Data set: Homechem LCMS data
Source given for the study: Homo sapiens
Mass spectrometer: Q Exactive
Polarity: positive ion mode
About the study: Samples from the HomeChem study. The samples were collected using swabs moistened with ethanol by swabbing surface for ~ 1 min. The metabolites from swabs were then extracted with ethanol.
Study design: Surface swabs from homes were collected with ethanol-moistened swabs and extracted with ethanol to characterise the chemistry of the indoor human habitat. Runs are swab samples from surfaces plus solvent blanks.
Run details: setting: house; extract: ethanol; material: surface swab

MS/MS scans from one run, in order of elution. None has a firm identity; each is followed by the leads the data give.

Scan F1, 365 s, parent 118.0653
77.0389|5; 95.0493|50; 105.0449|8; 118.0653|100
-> Best ion formula, uncertain: C8H8N+.

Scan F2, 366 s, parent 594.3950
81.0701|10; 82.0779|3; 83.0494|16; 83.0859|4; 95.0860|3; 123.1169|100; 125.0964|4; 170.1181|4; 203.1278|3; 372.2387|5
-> By mass alone: 123.1169 C9H15+, 83.0494 C5H7O+, 81.0701 C6H9+. Formula candidates: C40H52NO3+ (91% of fragment height).

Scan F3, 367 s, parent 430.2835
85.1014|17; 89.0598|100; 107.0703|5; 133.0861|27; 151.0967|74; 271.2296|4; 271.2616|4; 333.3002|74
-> [M+NH4]+ of C19H40O7S; probably 2-[2-(2-tridecoxyethoxy)ethoxy]ethyl hydrogen sulfate, CCCCCCCCCCCCCOCCOCCOCCOS(=O)(=O)O or a near isomer.
Peak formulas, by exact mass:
- 85.1014: C6H13+
- 89.0598: C4H9O2+
- 107.0703: C4H11O3+
- 133.0861: C6H13O3+
- 151.0967: C6H15O4+
- 333.3002: C19H41O4+ (loss of H3NO3S)
Chance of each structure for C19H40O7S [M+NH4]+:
- 0.72 2-[2-(2-tridecoxyethoxy)ethoxy]ethyl hydrogen sulfate, CCCCCCCCCCCCCOCCOCCOCCOS(=O)(=O)O
- 0.28 not listed

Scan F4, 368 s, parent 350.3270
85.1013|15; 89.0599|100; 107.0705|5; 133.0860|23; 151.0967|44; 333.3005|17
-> Tentatively 2-[2-(2-tridecoxyethoxy)ethoxy]ethanol, CCCCCCCCCCCCCOCCOCCOCCO or a related isomer (C19H40O4, [M+NH4]+). Class: Organooxygen compounds.
Peak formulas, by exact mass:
- 85.1013: C6H13+
- 107.0705: C4H11O3+
- 151.0967: C6H15O4+
- 333.3005: C19H41O4+ (loss of NH3)
Chance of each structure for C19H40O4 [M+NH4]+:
- 0.58 2-[2-(2-tridecoxyethoxy)ethoxy]ethanol, CCCCCCCCCCCCCOCCOCCOCCO
- 0.42 not listed

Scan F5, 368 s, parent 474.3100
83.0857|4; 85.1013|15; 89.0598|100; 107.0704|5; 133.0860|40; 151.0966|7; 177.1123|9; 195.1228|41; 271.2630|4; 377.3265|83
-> Tentatively CCCCCCCCCCCCCOCCOCCOCCOCCOS(=O)(=O)O or a related isomer (C21H44O8S, [M+NH4]+).
Peak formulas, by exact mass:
- 85.1013: C6H13+
- 89.0598: C4H9O2+
- 107.0704: C4H11O3+
- 133.0860: C6H13O3+
- 151.0966: C6H15O4+
- 177.1123: C8H17O4+
- 195.1228: C8H19O5+
- 377.3265: C21H45O5+ (loss of H3NO3S)
Chance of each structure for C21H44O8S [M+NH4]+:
- 0.63 CCCCCCCCCCCCCOCCOCCOCCOCCOS(=O)(=O)O
- 0.37 not listed

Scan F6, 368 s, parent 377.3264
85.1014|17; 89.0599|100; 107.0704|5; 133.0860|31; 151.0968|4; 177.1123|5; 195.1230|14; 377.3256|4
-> Tentatively 2-[2-[2-(2-tridecoxyethoxy)ethoxy]ethoxy]ethanol, CCCCCCCCCCCCCOCCOCCOCCOCCO or a related isomer (C21H44O5, [M+H]+). Class: Organooxygen compounds.
Peak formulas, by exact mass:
- 85.1014: C6H13+
- 107.0704: C4H11O3+
- 151.0968: C6H15O4+
- 195.1230: C8H19O5+
- 377.3256: C21H45O5+ precursor
Chance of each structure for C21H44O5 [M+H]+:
- 0.62 2-[2-[2-(2-tridecoxyethoxy)ethoxy]ethoxy]ethanol, CCCCCCCCCCCCCOCCOCCOCCOCCO
- 0.38 not listed

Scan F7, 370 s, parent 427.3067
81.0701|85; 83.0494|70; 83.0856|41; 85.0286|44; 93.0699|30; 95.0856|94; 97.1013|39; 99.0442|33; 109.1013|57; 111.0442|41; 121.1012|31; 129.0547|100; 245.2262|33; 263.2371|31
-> C24H43O6+; most likely C24H42O6 as [M+H]+. No structure assigned. Class: Fatty Acyls.
Peak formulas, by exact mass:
- 81.0701: C6H9+
- 83.0494: C5H7O+
- 83.0856: C6H11+
- 85.0286: C4H5O2+
- 93.0699: C7H9+
- 95.0856: C7H11+
- 97.1013: C7H13+
- 99.0442: C5H7O2+
- 109.1013: C8H13+
- 111.0442: C6H7O2+
- 121.1012: C9H13+
- 129.0547: C6H9O3+
- 245.2262: C18H29+
- 263.2371: C18H31O+
Chance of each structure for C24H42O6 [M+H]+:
- 0.19 CCCCCC=CCC=CCCCCCCCC(=O)OCC(O)C1OCC(O)C1O
- 0.04 CCCCCC=CCC=CCCCCCCCC(=O)OC(CO)C1OCC(O)C1O
- 0.04 CCCCCCC(O)CC=CCCCCCCCC(=O)OC1COC2C(O)COC12
- 0.73 not listed

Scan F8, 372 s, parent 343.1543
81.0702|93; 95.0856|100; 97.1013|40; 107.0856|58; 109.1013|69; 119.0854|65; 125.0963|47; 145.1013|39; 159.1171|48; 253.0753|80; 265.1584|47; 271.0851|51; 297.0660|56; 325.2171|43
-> Best ion formula, uncertain: C20H23O5+.
Peak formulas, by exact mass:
- 81.0702: C6H9+
- 95.0856: C7H11+
- 97.1013: C7H13+
- 107.0856: C8H11+
- 109.1013: C8H13+
- 119.0854: C9H11+
- 125.0963: C8H13O+
- 145.1013: C11H13+
- 159.1171: C12H15+
- 265.1584: C19H21O+ (loss of CH2O4)
